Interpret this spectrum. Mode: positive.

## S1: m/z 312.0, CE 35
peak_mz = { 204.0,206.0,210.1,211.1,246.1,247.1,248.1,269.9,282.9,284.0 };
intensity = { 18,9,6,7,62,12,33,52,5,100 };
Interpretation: Reads as inorganic or metal-containing ion. This scan alone may not settle the call. It comes off at 3.4 min.

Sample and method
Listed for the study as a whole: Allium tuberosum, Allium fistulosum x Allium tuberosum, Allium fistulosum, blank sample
Acquired on: LTQ-FT (Thermo Fisher Scientific)
Run details: cultivar: Nissatonegi; organism: Allium fistulosum; tissue: leaf
Study: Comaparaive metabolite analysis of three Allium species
